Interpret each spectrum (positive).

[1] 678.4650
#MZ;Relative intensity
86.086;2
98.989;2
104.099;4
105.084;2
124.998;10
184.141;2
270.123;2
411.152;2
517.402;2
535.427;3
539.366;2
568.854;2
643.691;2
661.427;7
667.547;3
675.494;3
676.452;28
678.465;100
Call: Best ion formula, uncertain: C35H69NO9P+. This scan alone may not settle the call. RT 11.3 min.

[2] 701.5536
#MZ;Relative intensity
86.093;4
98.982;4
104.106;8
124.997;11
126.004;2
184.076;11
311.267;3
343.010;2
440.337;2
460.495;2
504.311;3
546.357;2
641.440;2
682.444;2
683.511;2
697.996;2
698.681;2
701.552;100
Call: C39H78N2O6P+; most likely C39H77N2O6P as [M+H]+. No structure assigned. RT 10.9 min.

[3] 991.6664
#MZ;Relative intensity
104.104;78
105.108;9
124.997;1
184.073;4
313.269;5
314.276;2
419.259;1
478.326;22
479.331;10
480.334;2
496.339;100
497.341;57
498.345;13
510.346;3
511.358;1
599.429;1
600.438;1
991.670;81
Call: Best ion formula, uncertain: C48H101N2O14P2+. Confidence 0.82. RT 9.7 min.

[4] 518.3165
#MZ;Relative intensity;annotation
96.083;1;
98.980;4;
104.105;51;
105.114;3;
125.003;7;
184.074;2;
188.004;2;
284.134;2;
415.218;1;
427.172;2;
458.911;2;
459.244;100;C21H41NaO7P+ (C3H9N lost)
460.265;13;
461.250;5;
462.349;2;
468.332;2;
502.330;4;
518.319;82;precursor
Call: Likely the lipid LPC 16:0 (C24H50NO7P, [M+Na]+). This scan alone may not settle the call. Confidence 0.71. RT 9.8 min.

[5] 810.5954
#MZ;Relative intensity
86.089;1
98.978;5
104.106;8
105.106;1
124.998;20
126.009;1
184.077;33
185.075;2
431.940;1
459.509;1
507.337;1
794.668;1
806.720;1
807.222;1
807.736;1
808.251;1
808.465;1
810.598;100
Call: Composition C46H85NO8P+; not identified further. This scan alone may not settle the call. RT 10.7 min.

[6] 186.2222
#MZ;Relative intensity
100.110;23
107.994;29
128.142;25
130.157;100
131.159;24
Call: No confident match or formula. RT 10.4 min.

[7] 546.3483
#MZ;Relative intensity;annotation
95.086;1;
104.102;27;
105.064;2;
105.113;3;
124.995;4;
148.979;2;
351.259;1;
398.697;2;
430.179;2;
483.083;1;
487.063;2;
487.274;71;C23H45NaO7P+ (C3H9N lost)
488.027;1;
488.285;20;
489.269;3;
498.852;1;
528.398;1;
546.353;100;precursor
Call: Likely the lipid LPC 18:0 (C26H54NO7P, [M+Na]+). This scan alone may not settle the call. Confidence 0.83. RT 11.0 min.

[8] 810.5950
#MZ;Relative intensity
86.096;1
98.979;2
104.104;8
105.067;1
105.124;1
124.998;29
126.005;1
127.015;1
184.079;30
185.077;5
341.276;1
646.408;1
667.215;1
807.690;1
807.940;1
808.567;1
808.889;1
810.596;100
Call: Composition C46H85NO8P+; not identified further. This scan alone may not settle the call. RT 11.2 min.

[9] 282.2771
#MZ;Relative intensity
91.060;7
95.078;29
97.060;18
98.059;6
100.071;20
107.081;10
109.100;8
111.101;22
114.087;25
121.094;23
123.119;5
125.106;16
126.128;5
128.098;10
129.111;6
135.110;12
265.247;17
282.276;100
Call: Best ion formula, uncertain: C18H36NO+. Some main peaks are unassigned, so the spectrum may be mixed. RT 11.1 min.

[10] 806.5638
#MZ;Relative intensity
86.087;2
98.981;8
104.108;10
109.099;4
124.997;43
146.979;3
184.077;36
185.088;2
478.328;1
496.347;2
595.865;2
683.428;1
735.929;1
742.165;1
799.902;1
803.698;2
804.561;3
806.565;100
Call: Composition C46H81NO8P+; not identified further. This scan alone may not settle the call. RT 9.8 min.

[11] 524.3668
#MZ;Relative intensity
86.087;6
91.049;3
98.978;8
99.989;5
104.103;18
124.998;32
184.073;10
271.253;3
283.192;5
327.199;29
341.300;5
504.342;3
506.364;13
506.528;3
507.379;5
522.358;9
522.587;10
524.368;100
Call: Composition C26H55NO7P+; not identified further. This scan alone may not settle the call. RT 10.6 min.

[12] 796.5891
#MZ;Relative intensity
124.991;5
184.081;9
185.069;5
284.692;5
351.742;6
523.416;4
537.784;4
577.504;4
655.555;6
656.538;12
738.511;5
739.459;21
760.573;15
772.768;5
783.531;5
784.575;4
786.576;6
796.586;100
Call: Mass differences fit 2 H2O to 760.573. RT 10.9 min.

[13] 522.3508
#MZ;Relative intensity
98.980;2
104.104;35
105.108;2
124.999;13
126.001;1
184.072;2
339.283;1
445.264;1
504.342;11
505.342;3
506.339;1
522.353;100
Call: Composition C26H53NO7P+; not identified further. RT 9.9 min.

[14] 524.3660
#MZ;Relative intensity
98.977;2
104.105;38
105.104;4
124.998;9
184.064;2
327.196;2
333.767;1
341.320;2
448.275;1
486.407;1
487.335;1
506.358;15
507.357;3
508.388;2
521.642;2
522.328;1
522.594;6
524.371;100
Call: Composition C26H55NO7P+; not identified further. RT 11.2 min.

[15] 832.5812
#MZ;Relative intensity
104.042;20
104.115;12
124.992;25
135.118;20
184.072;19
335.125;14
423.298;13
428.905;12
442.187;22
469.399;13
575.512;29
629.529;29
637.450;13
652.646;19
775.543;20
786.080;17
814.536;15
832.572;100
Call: Best ion formula, uncertain: C46H84NNaO8P+. This ion alone may not settle the call. RT 10.3 min.

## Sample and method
Organism or sample type: Homo sapiens
MS platform: micrOTOF-Q II
Data set: Study on the metabolomics and lipidomics approach of cells infected by SARS-CoV-2 virus
Keywords: mass spectrometry, metabolomics, lipidomics, SARS-CoV-2
Repository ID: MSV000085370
